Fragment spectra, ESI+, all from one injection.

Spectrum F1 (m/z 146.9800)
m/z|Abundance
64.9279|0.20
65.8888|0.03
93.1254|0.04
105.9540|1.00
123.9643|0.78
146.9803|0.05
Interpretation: Likely inorganic or metal-containing ion. Observed at 13.0 min.

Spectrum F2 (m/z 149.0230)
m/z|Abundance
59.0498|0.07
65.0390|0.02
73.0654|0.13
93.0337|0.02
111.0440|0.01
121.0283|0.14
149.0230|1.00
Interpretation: The ion is C8H5O3+. Observed at 13.0 min.

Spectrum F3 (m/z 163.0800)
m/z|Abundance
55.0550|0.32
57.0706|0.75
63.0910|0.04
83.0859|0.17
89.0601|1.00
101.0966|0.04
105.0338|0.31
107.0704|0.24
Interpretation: Fragments with one fitting formula: 89.0601 C4H9O2+, 83.0859 C6H11+, 57.0706 C4H9+, 55.0550 C4H7+. Often a marker: 89.0601 (polyethylene glycol unit); isomers are possible. Observed at 13.0 min.

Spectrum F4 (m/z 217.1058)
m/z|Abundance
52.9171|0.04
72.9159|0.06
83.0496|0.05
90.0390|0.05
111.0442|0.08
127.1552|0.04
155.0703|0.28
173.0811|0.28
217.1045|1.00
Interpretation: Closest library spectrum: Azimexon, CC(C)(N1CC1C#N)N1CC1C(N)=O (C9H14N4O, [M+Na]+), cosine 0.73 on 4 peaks; too weak to name it. Formula candidates: C10H17O5+ 0.48. Fragments with one fitting formula: 155.0703 C8H11O3+, 111.0442 C6H7O2+, 83.0496 C5H7O+. Observed at 13.0 min.

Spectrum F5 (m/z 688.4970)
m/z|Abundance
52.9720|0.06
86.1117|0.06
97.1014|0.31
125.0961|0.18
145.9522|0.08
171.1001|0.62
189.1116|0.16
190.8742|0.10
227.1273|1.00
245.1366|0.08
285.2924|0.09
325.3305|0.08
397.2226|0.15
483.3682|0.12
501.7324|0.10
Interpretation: Fragments with one fitting formula: 125.0961 C8H13O+, 97.1014 C7H13+. Observed at 13.0 min.

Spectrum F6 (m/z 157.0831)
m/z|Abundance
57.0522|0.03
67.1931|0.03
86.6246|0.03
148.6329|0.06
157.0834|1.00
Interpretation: The ion is C6H14NaO3+. Another ion of the same compound would help confirm this. Observed at 13.0 min.

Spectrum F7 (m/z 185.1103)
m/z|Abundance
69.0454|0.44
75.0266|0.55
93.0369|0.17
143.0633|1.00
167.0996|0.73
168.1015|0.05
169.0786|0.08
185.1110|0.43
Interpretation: Precursor loses H2O to 167.0996, C3H6 to 143.0633. Fragments with one fitting formula: 69.0454 C3H5N2+. Observed at 13.0 min.

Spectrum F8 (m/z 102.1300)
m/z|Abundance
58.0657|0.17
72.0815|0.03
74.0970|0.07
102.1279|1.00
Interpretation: Likely formula C6H15N ([M+H]+, ion C6H16N+). Class: Organonitrogen compounds. Observed at 13.1 min.
Peaks: 58.0657 C3H8N+ (C3H8 lost); 72.0815 C4H10N+ (C2H6 lost); 74.0970 C4H12N+ (C2H4 lost); 102.1279 precursor
Structure candidates for C6H15N [M+H]+, most likely first: Triethylamine, CCN(CC)CC 34%; hexylamine, CCCCCCN 16%; 1,3-Dimethylbutylamine, CC(C)CC(C)N 8%; N,N-dimethylbutylamine, CCCCN(C)C 5%; something else 37%

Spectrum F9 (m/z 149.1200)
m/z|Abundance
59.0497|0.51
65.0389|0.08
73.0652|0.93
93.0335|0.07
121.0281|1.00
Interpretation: Unknown. Observed at 13.2 min.

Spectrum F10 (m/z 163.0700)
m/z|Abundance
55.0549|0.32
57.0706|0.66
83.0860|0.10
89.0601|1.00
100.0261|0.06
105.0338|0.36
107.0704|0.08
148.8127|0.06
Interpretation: Fragments with one fitting formula: 107.0704 C4H11O3+, 89.0601 C4H9O2+. Often a marker: 89.0601 (polyethylene glycol unit); isomers are possible. Observed at 13.2 min.

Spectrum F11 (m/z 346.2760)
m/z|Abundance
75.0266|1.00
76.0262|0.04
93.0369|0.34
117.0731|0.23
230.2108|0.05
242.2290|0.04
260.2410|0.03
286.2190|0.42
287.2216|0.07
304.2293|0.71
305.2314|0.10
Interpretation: Formula candidates: C19H40NO2S+ 0.20. Precursor loses C3H6 to 304.2293. Observed at 13.2 min.

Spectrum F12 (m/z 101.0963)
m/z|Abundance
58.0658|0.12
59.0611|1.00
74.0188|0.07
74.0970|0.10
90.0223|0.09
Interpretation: Fragments with one fitting formula: 59.0611 C2H7N2+, 58.0658 C3H8N+. Observed at 13.3 min.

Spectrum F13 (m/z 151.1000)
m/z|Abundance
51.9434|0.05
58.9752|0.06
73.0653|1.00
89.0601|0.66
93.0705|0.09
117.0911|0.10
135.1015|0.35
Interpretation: Fragments with one fitting formula: 93.0705 C7H9+. Observed at 13.3 min.

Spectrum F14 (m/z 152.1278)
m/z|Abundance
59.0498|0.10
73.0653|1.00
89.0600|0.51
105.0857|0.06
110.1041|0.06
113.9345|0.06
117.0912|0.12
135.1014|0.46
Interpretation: Likely 2-(2-Ethoxyethoxy)ethanol, CCOCCOCCO (C6H14O3, [M+NH4]+). Class: Organooxygen compounds. Observed at 13.3 min.
Peaks: 59.0498 C3H7O+ (C3H11NO2 lost); 73.0653 C4H9O+ (piece *CCOCC); 89.0600 C4H9O2+ (C2H9NO lost); 117.0912 C6H13O2+ (H2O + NH3 lost); 135.1014 C6H15O3+ (NH3 lost)
Structure candidates for C6H14O3 [M+NH4]+, most likely first: 2-(2-Ethoxyethoxy)ethanol, CCOCCOCCO 81%; something else 19%

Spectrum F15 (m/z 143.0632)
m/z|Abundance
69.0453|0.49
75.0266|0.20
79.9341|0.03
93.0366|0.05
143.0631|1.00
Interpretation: Likely formula C6H10N2S ([M+H]+, ion C6H11N2S+). This scan alone may not settle the call. Observed at 13.3 min.
Peaks: 69.0453 C3H5N2+ (C3H6S lost); 75.0266 C3H7S+ (C3H4N2 lost); 143.0631 precursor
Structure candidates for C6H10N2S [M+H]+, most likely first: 2-pyrazol-1-ylpropane-2-thiol, CC(C)(S)n1cccn1 12%; 3-imidazol-1-ylpropane-1-thiol, SCCCn1ccnc1 6%; 1-imidazol-1-ylpropane-2-thiol, CC(S)Cn1ccnc1 4%; something else 78%

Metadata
The study covers: Bacteria, Fungi
Acquired on: Q Exactive Plus
Setting: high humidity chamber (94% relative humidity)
Material: building material coupon swab
Dataset: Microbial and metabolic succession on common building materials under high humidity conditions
